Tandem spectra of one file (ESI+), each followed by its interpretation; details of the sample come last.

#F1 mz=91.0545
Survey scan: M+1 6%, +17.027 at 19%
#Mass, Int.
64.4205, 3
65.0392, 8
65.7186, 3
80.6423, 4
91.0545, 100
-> Tentative composition C7H7+. A better scan would help confirm this. tR 43 s. Energy setting: 35.

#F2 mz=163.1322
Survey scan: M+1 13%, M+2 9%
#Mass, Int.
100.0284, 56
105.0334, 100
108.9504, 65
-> Tentative composition C8H19O3+. Some main peaks are unassigned, so the spectrum may be mixed. tR 46 s. Energy setting: 35.

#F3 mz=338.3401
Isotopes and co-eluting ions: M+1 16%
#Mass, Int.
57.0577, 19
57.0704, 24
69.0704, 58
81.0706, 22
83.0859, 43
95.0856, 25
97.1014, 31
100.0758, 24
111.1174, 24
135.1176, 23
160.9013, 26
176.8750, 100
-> Tentative composition C22H44NO+. (p = 0.81). tR 306 s. Energy setting: 35.
Chance of each structure for C22H43NO [M+H]+: 4-[(Z)-octadec-9-enyl]morpholine, CCCCCCCCC=CCCCCCCCCN1CCOCC1: 0.07; N-butyloctadec-9-enamide, CCCCCCCCC=CCCCCCCCC(=O)NCCCC: 0.03; something else: 0.90
Peak formulas, by exact mass: 135.1176 C10H15+; 111.1174 C8H15+; 100.0758 C5H10NO+; 97.1014 C7H13+; 95.0856 C7H11+; 83.0859 C6H11+; 81.0706 C6H9+; 69.0704 C5H9+; 57.0704 C4H9+

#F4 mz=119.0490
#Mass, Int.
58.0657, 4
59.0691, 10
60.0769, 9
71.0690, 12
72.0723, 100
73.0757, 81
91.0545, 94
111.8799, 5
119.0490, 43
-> The ion is C8H7O+. May be an in-source fragment. The spectrum may be mixed. tR 339 s. Energy setting: 35.

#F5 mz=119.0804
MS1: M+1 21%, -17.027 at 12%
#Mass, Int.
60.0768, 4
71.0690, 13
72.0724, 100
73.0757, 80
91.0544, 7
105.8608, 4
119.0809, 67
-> Precursor loses CH2O2 to 73.0757. Low-mass fragments fit 73.0757 C3H9N2+. tR 352 s. Energy setting: 35.

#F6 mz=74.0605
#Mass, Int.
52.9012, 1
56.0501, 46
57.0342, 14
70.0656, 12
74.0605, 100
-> Tentative composition C3H8NO+. (p = 0.83). tR 382 s. Energy setting: 35.
Chance of each structure for C3H7NO [M+H]+: 2-aminoprop-2-en-1-ol, C=C(N)CO: 0.09; N-Methylacetamide, CNC(C)=O: 0.08; Propanamide, CCC(N)=O: 0.07; Aminoacetone, CC(=O)CN: 0.06; 3-aminoprop-2-en-1-ol, NC=CCO: 0.06; something else: 0.64
Peak formulas, by exact mass: 74.0605 C3H8NO+ (precursor); 57.0342 C3H5O+ (loss of NH3); 56.0501 C3H6N+ (loss of H2O)

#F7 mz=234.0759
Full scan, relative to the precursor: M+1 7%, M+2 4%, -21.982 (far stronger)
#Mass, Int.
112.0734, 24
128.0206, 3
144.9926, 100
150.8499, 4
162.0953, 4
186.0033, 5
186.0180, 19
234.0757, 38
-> Tentatively C[N+](C)(CCO)CCCS(=O)(=O)[O-] (C7H17NO4S, [M+Na]+). Likely class: Organic sulfonic acids and derivatives. (p = 0.52). tR 712 s. Energy setting: 35.
Chance of each structure for C7H17NO4S [M+Na]+: C[N+](C)(CCO)CCCS(=O)(=O)[O-]: 0.52; something else: 0.48
Peak formulas, by exact mass: 234.0757 C7H17NNaO4S+ (precursor); 144.9926 C3H6NaO3S+ (loss of C4H11NO); 112.0734 C4H11NNaO+

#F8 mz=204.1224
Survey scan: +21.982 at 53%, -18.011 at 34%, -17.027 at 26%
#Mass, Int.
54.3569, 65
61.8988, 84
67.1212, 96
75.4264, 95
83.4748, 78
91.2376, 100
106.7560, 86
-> The ion is C9H18NO4+. A better scan would help confirm this. Some main peaks are unassigned, so the spectrum may be mixed. tR 722 s. Energy setting: 35.

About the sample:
Source: Mus musculus
Instrument: Thermo Q Exactive Orbitrap
This injection: method: HILIC, polarity switching, 13C-glucose tracing; material: placenta; genotype: Akita (diabetic dam); chromatography: HILIC; SeQuant ZIC-HILIC (150 x 2.1mm,5um)
Dataset: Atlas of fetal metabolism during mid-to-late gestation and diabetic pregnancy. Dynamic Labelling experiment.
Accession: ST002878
